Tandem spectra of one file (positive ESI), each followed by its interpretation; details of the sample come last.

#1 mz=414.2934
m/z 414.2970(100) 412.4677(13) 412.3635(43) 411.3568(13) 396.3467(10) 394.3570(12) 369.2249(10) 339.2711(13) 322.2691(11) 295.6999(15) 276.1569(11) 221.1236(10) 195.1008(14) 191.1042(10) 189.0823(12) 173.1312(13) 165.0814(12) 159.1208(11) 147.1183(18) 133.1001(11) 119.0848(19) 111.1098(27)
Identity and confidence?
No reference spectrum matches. No formula scored well. Low-mass fragments fit 173.1312 C13H17+, 133.1001 C10H13+, 119.0848 C9H11+. Eluted at 9.4 min.

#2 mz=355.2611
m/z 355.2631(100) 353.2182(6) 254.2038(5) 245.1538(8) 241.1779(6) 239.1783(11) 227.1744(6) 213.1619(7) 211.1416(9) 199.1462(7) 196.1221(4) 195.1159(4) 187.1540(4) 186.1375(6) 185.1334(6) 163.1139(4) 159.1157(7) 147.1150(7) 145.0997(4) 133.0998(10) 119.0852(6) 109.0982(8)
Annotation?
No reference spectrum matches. No formula scored well. Low-mass fragments fit 159.1157 C12H15+, 147.1150 C11H15+, 145.0997 C11H13+, 133.0998 C10H13+, 119.0852 C9H11+. Eluted at 9.4 min.

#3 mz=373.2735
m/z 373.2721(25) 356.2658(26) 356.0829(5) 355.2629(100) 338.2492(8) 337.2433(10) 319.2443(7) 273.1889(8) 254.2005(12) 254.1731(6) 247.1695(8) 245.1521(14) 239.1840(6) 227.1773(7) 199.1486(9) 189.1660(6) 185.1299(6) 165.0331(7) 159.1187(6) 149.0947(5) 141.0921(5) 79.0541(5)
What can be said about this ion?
Tentative composition C24H37O3+. Eluted at 9.4 min.

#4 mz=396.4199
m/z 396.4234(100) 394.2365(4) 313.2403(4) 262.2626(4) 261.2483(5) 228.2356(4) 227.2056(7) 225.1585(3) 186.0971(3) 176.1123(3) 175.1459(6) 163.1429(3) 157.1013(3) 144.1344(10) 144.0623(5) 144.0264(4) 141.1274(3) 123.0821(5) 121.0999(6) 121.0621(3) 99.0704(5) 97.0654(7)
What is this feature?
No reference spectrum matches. No formula scored well. Low-mass fragments fit 163.1429 C7H19N2O2+, 121.0999 C9H13+. Eluted at 9.4 min.

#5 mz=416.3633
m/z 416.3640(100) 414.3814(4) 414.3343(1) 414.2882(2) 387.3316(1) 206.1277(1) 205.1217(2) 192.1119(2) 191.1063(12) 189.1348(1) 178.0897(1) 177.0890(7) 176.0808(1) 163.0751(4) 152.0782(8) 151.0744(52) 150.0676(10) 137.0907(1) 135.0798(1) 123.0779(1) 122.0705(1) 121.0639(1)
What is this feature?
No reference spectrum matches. Formula candidates: C24H51NO2P+ (41% of fragment height). Low-mass fragments fit 151.0744 C9H11O2+. Eluted at 9.4 min.

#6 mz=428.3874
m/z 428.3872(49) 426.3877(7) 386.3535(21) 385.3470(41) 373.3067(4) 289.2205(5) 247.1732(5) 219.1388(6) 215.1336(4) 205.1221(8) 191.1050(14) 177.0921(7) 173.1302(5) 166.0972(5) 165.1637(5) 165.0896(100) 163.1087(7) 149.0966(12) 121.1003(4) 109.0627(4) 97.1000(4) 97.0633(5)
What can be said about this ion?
Tentative composition C29H50NO+. This ion alone may not settle the call. Eluted at 9.4 min.

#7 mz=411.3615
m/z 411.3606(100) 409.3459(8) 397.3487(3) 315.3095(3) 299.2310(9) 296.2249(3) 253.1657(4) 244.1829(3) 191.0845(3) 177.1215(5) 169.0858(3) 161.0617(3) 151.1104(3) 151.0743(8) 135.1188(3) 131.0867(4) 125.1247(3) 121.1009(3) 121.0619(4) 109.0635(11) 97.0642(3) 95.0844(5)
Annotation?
Tentative composition C29H47O+. A better scan would help confirm this. Eluted at 9.4 min.

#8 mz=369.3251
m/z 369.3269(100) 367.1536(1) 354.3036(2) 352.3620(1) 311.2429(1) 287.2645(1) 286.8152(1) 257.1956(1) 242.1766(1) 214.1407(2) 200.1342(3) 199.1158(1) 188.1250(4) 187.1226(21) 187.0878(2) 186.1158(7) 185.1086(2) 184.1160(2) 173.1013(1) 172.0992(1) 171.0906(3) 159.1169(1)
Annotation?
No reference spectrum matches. No formula scored well. Low-mass fragments fit 171.0906 C11H11N2+. Eluted at 9.5 min.

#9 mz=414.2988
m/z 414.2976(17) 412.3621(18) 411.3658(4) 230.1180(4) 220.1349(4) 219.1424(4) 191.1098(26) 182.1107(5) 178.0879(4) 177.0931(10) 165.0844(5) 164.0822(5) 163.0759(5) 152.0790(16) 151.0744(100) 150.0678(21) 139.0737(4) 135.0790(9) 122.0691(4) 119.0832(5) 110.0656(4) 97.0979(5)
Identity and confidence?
Composition C26H40NO3+; not identified further. A better scan would help confirm this. (p = 0.97). Eluted at 9.5 min.
Assigned peaks: 135.0790 C9H11O+ | 151.0744 C9H11O2+ | 414.2976 precursor

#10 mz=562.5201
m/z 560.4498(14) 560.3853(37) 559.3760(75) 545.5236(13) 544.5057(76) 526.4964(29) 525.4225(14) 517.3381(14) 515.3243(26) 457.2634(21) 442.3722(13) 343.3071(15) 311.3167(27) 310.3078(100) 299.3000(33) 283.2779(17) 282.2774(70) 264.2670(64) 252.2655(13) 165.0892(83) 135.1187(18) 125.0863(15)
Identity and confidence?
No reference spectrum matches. No formula scored well. Losses from the precursor: 2 H2O to 526.4964. Eluted at 9.5 min.

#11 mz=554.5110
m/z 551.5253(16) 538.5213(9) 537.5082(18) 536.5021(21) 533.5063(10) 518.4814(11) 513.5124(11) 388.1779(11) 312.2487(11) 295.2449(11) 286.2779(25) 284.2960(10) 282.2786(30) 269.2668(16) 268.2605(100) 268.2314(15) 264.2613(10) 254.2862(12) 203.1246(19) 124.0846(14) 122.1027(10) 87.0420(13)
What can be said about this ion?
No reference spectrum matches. No formula scored well. Eluted at 9.5 min.

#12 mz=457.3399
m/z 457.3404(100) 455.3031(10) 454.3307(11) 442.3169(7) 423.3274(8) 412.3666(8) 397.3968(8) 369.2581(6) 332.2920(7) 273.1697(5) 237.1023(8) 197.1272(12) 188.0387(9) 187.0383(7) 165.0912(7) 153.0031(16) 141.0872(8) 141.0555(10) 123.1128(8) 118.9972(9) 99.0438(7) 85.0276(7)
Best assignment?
Tentative composition C28H45N2O3+. A better scan would help confirm this. Eluted at 9.5 min.

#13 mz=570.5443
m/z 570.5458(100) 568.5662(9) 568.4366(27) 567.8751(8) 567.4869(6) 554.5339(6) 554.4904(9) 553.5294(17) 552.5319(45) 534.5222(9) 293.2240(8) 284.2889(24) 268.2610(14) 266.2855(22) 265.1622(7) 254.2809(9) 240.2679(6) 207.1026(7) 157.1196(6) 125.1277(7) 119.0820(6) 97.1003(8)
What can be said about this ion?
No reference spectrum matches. No formula scored well. Losses from the precursor: H2O to 552.5319, 2 H2O to 534.5222. Low-mass fragments fit 97.1003 C7H13+. Eluted at 9.6 min.

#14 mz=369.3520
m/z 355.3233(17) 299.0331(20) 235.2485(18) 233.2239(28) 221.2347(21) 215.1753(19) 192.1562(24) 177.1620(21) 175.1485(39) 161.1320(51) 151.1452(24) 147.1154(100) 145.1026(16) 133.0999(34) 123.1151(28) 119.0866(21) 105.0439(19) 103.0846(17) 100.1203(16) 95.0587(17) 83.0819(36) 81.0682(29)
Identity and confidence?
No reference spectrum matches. No formula scored well. Low-mass fragments fit 147.1154 C11H15+, 133.0999 C10H13+, 123.1151 C9H15+, 105.0439 C6H5N2+. Eluted at 9.6 min.

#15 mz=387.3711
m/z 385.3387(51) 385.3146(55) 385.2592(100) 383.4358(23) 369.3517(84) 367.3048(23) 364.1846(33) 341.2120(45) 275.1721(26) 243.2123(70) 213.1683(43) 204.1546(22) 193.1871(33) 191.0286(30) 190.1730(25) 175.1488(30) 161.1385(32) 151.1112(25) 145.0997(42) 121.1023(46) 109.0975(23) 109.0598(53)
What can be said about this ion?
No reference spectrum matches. No formula scored well. Low-mass fragments fit 161.1385 C6H17N4O+, 151.1112 C10H15O+, 145.0997 C11H13+. Eluted at 9.6 min.

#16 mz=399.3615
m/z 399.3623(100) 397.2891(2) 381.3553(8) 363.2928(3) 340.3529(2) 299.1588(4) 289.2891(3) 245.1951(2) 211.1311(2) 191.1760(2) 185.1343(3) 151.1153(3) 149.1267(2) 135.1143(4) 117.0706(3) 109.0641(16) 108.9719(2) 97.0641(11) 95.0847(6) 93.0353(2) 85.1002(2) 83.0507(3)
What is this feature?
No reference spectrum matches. No formula scored well. Low-mass fragments fit 149.1267 C6H17N2O2+, 109.0641 C7H9O+, 97.0641 C6H9O+, 95.0847 C7H11+, 85.1002 C6H13+. Eluted at 9.6 min.

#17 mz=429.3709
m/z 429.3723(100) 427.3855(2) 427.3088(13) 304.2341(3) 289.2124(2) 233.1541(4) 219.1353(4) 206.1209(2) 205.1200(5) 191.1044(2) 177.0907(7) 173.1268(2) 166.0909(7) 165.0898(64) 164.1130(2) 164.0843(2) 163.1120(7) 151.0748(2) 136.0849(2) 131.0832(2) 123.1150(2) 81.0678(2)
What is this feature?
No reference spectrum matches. Formula candidates: C29H49O2+ (35% of fragment height). Assuming C29H49O2+: fragment formulas: 219.1353 C14H19O2+, 205.1200 C13H17O2+, 165.0898 C10H13O2+. Eluted at 9.7 min.

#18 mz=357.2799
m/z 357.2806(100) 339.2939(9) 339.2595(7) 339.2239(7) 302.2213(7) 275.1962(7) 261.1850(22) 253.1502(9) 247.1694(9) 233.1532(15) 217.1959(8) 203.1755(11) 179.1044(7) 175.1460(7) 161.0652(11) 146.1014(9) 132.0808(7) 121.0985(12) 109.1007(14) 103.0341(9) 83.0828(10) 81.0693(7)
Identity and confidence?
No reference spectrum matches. No formula scored well. Low-mass fragments fit 109.1007 C8H13+, 81.0693 C6H9+. Eluted at 9.7 min.

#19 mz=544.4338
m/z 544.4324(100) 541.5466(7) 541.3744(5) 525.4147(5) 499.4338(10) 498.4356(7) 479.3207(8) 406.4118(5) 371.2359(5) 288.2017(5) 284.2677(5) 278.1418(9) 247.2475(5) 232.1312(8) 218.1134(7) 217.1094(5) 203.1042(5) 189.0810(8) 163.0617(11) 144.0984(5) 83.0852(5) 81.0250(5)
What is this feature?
Tentative composition C34H58NO4+. Eluted at 9.8 min.

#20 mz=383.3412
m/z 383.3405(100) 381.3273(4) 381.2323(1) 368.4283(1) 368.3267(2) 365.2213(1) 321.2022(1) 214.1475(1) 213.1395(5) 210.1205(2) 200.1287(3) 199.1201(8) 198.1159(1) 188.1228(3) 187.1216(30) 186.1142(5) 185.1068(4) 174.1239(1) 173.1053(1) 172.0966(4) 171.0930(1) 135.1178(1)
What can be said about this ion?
Tentative composition C26H43N2+. A better scan would help confirm this. (p = 0.78). Eluted at 9.8 min.
Assigned peaks: 186.1142 C12H14N2+• | 187.1216 C12H15N2+ | 383.3405 precursor

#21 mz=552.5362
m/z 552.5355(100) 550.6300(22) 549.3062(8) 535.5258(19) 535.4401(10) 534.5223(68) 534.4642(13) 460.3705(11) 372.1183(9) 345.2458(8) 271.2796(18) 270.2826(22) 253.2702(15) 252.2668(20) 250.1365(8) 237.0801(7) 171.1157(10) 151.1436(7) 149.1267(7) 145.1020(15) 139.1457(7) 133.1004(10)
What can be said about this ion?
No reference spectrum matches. No formula scored well. Losses from the precursor: H2O to 534.5223. Low-mass fragments fit 171.1157 C13H15+, 149.1267 C6H17N2O2+, 133.1004 C10H13+. Eluted at 9.8 min.

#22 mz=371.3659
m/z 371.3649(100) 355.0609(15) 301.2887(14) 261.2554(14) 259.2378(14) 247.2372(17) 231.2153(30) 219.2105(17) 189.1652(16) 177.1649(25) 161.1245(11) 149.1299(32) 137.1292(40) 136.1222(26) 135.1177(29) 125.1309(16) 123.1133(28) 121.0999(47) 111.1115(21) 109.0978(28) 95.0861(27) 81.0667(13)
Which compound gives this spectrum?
Tentative composition C27H47+. Eluted at 9.9 min.

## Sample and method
Species: Homo sapiens
MS platform: maXis impact HD
Study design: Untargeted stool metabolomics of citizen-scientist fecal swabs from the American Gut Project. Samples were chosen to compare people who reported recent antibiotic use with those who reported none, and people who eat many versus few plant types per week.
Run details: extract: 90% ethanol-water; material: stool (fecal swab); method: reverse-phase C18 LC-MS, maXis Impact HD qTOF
Dataset: American Gut Phase 1 - Metabolomics
Tags: human, stool, fecal, metabolome
Repository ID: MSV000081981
